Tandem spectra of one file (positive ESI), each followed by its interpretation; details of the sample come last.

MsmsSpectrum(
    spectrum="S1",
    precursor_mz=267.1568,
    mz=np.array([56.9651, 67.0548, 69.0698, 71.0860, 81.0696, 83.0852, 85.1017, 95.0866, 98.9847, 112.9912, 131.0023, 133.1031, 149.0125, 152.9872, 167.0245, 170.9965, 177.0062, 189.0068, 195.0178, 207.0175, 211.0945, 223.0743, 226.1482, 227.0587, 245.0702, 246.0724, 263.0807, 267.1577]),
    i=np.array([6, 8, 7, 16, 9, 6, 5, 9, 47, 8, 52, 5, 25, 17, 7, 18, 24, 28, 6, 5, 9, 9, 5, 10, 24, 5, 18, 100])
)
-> Losses from the precursor: C4H8 to 211.0945. Small ions: 85.1017 C6H13+, 83.0852 C6H11+, 81.0696 C6H9+, 71.0860 C5H11+, 69.0698 C5H9+, 67.0548 C5H7+. RT = 24.0 min

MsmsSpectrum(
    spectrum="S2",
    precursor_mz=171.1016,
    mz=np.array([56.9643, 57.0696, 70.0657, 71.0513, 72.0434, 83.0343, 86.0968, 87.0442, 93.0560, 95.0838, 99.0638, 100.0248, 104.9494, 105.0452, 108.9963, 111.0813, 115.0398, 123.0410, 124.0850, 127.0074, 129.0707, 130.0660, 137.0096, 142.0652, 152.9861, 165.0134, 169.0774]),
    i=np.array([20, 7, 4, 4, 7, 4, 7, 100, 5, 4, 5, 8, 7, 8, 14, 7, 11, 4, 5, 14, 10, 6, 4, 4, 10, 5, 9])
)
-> Ion C9H15O3+, likely [M+H]+ of C9H14O3; structure open. Confidence 0.71. RT = 24.0 min.
Peaks:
- 115.0398 C5H7O3+
- 111.0813 C7H11O+
- 87.0442 C4H7O2+
- 57.0696 C4H9+

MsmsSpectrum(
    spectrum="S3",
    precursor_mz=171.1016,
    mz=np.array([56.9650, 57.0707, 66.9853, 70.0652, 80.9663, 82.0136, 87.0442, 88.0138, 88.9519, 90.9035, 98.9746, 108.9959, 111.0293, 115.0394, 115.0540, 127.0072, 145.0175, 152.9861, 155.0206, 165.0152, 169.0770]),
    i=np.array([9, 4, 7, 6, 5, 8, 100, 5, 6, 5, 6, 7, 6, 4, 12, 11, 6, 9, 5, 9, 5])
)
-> Ion C9H15O3+, likely [M+H]+ of C9H14O3; structure open. Confidence 0.81. RT = 24.1 min.
Peaks:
- 115.0394 C5H7O3+
- 87.0442 C4H7O2+
- 57.0707 C4H9+

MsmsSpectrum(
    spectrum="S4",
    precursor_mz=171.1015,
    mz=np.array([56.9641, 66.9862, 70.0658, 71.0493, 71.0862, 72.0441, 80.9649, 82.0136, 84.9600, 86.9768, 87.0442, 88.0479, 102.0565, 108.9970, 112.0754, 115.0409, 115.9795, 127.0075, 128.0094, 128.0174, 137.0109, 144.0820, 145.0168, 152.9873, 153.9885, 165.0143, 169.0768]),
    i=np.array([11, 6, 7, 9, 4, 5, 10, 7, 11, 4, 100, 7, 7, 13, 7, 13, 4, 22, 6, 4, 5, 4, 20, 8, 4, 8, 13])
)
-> Ion C9H15O3+, likely [M+H]+ of C9H14O3; structure open. RT = 24.1 min

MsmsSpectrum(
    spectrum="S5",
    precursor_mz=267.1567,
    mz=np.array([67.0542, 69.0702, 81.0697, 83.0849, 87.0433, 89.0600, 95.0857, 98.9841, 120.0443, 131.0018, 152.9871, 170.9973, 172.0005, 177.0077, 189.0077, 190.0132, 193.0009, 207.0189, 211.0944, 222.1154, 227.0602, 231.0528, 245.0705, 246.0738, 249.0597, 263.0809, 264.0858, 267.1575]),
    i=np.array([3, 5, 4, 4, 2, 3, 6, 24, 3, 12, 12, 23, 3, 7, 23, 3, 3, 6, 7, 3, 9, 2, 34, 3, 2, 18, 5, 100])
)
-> Losses from the precursor: C4H8 to 211.0944. Small ions: 95.0857 C7H11+, 89.0600 C4H9O2+, 81.0697 C6H9+, 69.0702 C5H9+, 67.0542 C5H7+. RT = 24.1 min

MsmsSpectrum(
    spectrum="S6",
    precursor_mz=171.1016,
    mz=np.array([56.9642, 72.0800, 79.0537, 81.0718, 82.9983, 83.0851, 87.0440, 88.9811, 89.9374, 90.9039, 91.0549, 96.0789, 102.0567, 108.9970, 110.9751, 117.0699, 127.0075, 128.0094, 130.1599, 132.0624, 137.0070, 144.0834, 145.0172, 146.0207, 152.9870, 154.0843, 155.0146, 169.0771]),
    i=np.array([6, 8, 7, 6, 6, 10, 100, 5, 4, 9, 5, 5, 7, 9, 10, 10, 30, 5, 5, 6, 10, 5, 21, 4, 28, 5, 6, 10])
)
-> Ion C9H15O3+, likely [M+H]+ of C9H14O3; structure open. Confidence 0.76. RT = 24.1 min.
Peaks:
- 117.0699 C9H9+
- 91.0549 C7H7+
- 87.0440 C4H7O2+
- 83.0851 C6H11+
- 79.0537 C6H7+

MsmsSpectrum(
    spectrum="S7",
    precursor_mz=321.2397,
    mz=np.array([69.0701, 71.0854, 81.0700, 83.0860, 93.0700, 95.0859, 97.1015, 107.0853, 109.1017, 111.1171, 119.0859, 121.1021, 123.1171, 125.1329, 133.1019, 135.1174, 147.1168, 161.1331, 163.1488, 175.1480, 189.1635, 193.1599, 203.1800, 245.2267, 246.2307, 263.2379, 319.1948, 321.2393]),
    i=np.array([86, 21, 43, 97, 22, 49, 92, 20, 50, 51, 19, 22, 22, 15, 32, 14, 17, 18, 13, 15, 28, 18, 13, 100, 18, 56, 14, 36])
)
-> Small ions: 125.1329 C9H17+, 123.1171 C9H15+, 121.1021 C9H13+, 119.0859 C9H11+, 111.1171 C8H15+, 109.1017 C8H13+, 107.0853 C8H11+, 97.1015 C7H13+, 95.0859 C7H11+, 93.0700 C7H9+, 83.0860 C6H11+, 81.0700 C6H9+, 71.0854 C5H11+, 69.0701 C5H9+. Formula candidates: C18H34NaO3+ (92% of fragment height). RT = 24.3 min

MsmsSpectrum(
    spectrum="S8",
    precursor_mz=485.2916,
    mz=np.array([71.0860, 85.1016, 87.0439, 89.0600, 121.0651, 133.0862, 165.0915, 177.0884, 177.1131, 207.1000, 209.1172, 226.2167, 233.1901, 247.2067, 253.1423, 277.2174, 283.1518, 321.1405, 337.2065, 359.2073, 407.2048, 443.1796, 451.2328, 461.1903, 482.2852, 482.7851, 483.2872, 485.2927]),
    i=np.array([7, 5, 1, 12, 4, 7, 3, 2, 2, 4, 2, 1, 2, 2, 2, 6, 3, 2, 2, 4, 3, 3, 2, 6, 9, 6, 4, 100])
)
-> Small ions: 133.0862 C6H13O3+, 121.0651 C8H9O+, 89.0600 C4H9O2+, 87.0439 C4H7O2+, 85.1016 C6H13+, 71.0860 C5H11+. Possible markers: 133.0862 (polyethylene glycol unit), 89.0600 (polyethylene glycol unit). RT = 24.4 min

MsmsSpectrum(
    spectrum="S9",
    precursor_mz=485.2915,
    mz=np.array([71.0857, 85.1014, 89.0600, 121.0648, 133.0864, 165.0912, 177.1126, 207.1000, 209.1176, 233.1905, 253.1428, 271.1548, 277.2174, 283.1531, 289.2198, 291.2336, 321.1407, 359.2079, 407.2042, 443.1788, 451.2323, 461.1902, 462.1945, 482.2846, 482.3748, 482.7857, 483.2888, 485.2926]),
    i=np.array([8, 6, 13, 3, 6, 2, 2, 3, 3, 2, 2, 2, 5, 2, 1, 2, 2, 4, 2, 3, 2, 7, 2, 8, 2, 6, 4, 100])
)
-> Small ions: 133.0864 C6H13O3+, 89.0600 C4H9O2+, 85.1014 C6H13+, 71.0857 C5H11+. Possible markers: 133.0864 (polyethylene glycol unit), 89.0600 (polyethylene glycol unit). RT = 24.4 min

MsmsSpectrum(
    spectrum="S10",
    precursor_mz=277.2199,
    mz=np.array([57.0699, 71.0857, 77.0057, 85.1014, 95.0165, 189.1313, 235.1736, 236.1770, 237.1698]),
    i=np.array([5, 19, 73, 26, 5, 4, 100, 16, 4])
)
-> Ion C15H33O2S+, likely [M+H]+ of C15H32O2S; structure open. Confidence 0.73. RT = 24.6 min.
Peaks:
- 235.1736 C12H27O2S+
- 189.1313 C10H21OS+
- 95.0165 C2H7O2S+
- 85.1014 C6H13+
- 77.0057 C2H5OS+
- 71.0857 C5H11+
- 57.0699 C4H9+
Structure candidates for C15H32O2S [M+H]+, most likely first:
- 1-propan-2-ylsulfonyldodecane, CCCCCCCCCCCCS(=O)(=O)C(C)C: 10%
- CCCCCCCCCCS(=O)CCOC(C)C (in silico): 4%
- not listed: 86%

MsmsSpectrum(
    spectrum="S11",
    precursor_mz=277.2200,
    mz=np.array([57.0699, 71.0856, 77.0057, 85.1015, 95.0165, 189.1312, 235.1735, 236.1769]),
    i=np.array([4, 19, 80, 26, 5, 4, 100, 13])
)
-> Ion C15H33O2S+, likely [M+H]+ of C15H32O2S; structure open. Confidence 0.73. RT = 24.7 min.
Peaks:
- 235.1735 C12H27O2S+
- 189.1312 C10H21OS+
- 95.0165 C2H7O2S+
- 85.1015 C6H13+
- 77.0057 C2H5OS+
- 71.0856 C5H11+
- 57.0699 C4H9+
Structure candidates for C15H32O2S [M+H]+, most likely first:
- 1-propan-2-ylsulfonyldodecane, CCCCCCCCCCCCS(=O)(=O)C(C)C: 10%
- CCCCCCCCCCS(=O)CCOC(C)C (in silico): 4%
- not listed: 86%

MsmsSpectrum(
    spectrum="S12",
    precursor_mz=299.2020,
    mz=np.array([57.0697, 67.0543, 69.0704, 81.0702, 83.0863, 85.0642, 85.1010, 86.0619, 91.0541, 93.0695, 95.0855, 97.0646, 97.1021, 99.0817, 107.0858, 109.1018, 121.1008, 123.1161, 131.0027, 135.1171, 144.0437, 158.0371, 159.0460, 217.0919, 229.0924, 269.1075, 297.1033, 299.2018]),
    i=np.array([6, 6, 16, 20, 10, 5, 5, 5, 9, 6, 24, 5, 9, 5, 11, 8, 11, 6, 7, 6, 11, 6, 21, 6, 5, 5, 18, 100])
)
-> Ion formula probably C15H32NaO2S+. This ion alone may not settle the call. Confidence 0.72. RT = 24.7 min.
Peaks:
- 299.2018 precursor
- 159.0460 C5H12NaO2S+
- 135.1171 C10H15+
- 123.1161 C9H15+
- 121.1008 C9H13+
- 109.1018 C8H13+
- 107.0858 C8H11+
- 99.0817 C6H11O+
- 97.1021 C7H13+
- 97.0646 C6H9O+
- 95.0855 C7H11+
- 93.0695 C7H9+
- 85.1010 C6H13+
- 85.0642 C5H9O+
- 83.0863 C6H11+
- 81.0702 C6H9+
- 69.0704 C5H9+
- 67.0543 C5H7+
- 57.0697 C4H9+

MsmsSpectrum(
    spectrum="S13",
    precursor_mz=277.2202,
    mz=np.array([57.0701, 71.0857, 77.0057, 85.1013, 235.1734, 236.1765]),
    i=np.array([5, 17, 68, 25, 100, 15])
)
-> Ion C15H33O2S+, likely [M+H]+ of C15H32O2S; structure open. Confidence 0.73. RT = 24.7 min.
Peaks:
- 235.1734 C12H27O2S+
- 85.1013 C6H13+
- 77.0057 C2H5OS+
- 71.0857 C5H11+
- 57.0701 C4H9+
Structure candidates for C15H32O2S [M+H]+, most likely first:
- 1-propan-2-ylsulfonyldodecane, CCCCCCCCCCCCS(=O)(=O)C(C)C: 10%
- CCCCCCCCCCS(=O)CCOC(C)C (in silico): 4%
- not listed: 86%

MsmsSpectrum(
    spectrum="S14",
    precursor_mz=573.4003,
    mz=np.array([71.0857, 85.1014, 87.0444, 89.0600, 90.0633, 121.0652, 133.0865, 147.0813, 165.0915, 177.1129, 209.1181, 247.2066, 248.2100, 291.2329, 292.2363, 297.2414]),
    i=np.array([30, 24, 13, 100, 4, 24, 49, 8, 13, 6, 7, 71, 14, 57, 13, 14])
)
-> [M+H]+ of C31H56O9; a weak lead is CCCCCCCCCc1ccc(OCCOCCOCCOCCOCCOCCOCCOCCO)cc1 or something close to it. Confidence 0.52. RT = 25.5 min.
Peaks:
- 291.2329 C19H31O2+
- 247.2066 C17H27O+
- 209.1181 C12H17O3+
- 165.0915 C10H13O2+
- 147.0813 C10H11O+
- 121.0652 C8H9O+
- 87.0444 C4H7O2+
- 85.1014 C6H13+
- 71.0857 C5H11+
Structure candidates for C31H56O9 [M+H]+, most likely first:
- CCCCCCCCCc1ccc(OCCOCCOCCOCCOCCOCCOCCOCCO)cc1: 25%
- CCCCCCC(C)(C)c1ccc(OCCOCCOCCOCCOCCOCCOCCOCCO)cc1: 6%
- CCC(C)CCC(CC)c1ccc(OCCOCCOCCOCCOCCOCCOCCOCCO)cc1: 3%
- not listed: 66%

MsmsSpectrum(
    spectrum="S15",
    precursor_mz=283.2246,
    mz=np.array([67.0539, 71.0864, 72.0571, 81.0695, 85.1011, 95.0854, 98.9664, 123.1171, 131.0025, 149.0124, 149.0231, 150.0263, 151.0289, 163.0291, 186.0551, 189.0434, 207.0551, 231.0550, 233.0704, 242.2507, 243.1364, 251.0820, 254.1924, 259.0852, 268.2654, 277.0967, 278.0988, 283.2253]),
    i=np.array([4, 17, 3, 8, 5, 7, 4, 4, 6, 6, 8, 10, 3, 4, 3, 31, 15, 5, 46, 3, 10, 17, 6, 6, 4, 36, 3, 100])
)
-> Small ions: 85.1011 C6H13+, 81.0695 C6H9+, 71.0864 C5H11+, 67.0539 C5H7+. RT = 25.6 min

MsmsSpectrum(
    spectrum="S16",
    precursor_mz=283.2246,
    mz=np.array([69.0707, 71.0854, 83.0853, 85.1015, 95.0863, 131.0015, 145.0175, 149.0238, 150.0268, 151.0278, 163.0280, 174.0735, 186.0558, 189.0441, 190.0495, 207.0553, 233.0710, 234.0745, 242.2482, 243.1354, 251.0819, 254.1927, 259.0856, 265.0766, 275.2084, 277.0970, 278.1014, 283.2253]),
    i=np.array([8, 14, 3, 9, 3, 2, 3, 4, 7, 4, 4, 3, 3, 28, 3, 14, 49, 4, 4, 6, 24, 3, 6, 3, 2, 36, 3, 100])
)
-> Small ions: 85.1015 C6H13+, 83.0853 C6H11+, 71.0854 C5H11+, 69.0707 C5H9+. RT = 25.6 min

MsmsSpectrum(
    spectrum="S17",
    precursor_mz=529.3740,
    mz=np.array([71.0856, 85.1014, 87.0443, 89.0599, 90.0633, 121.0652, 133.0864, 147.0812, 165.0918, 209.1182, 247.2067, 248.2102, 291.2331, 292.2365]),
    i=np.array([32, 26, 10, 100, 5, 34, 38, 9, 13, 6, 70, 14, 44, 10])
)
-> Ion C29H53O8+, likely [M+H]+ of C29H52O8; structure open. Confidence 0.97. RT = 25.7 min.
Peaks:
- 291.2331 C19H31O2+
- 247.2067 C17H27O+
- 209.1182 C12H17O3+
- 165.0918 C10H13O2+
- 147.0812 C10H11O+
- 121.0652 C8H9O+
- 87.0443 C4H7O2+
- 85.1014 C6H13+
- 71.0856 C5H11+
Structure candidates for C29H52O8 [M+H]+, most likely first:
- CCCCCCCCCc1ccc(OCCOCCOCCOCCOCCOCCOCCO)cc1: 22%
- CCCCCCC(C)(C)c1ccc(OCCOCCOCCOCCOCCOCCOCCO)cc1: 15%
- not listed: 63%

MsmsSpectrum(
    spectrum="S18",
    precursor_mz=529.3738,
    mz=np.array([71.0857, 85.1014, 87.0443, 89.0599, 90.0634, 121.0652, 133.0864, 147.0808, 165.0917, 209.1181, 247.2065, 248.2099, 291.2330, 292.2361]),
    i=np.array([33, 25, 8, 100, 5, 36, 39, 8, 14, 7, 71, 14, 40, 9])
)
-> Ion C29H53O8+, likely [M+H]+ of C29H52O8; structure open. Confidence 0.97. RT = 25.7 min.
Peaks:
- 291.2330 C19H31O2+
- 247.2065 C17H27O+
- 209.1181 C12H17O3+
- 165.0917 C10H13O2+
- 147.0808 C10H11O+
- 121.0652 C8H9O+
- 87.0443 C4H7O2+
- 85.1014 C6H13+
- 71.0857 C5H11+
Structure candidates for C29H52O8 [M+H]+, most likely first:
- CCCCCCCCCc1ccc(OCCOCCOCCOCCOCCOCCOCCO)cc1: 22%
- CCCCCCC(C)(C)c1ccc(OCCOCCOCCOCCOCCOCCOCCO)cc1: 15%
- not listed: 63%

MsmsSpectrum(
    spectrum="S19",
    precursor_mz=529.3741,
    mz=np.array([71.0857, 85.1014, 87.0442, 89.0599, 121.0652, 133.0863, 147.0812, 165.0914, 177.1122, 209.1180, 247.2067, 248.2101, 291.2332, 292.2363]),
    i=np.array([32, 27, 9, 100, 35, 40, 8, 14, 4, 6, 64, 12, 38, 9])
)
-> Ion C29H53O8+, likely [M+H]+ of C29H52O8; structure open. Confidence 0.97. RT = 25.7 min.
Peaks:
- 291.2332 C19H31O2+
- 247.2067 C17H27O+
- 209.1180 C12H17O3+
- 165.0914 C10H13O2+
- 147.0812 C10H11O+
- 121.0652 C8H9O+
- 87.0442 C4H7O2+
- 85.1014 C6H13+
- 71.0857 C5H11+
Structure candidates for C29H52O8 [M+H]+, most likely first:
- CCCCCCCCCc1ccc(OCCOCCOCCOCCOCCOCCOCCO)cc1: 22%
- CCCCCCC(C)(C)c1ccc(OCCOCCOCCOCCOCCOCCOCCO)cc1: 15%
- not listed: 63%

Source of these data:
Mass spectrometer: maXis
Study design: Paired omics dataset of Pseudomonas, Streptomyces and Nocardia strains grown in different media, with medium controls and blanks. Metabolites were profiled by LC-MS for molecular networking.
Preparation in this study: Cultures grown in DMBgly, KsB, MM9 or R4 media; extracts analysed by LC-MS/MS on a maXis qTOF.
Run type: medium control
Medium: DMBgly
Study: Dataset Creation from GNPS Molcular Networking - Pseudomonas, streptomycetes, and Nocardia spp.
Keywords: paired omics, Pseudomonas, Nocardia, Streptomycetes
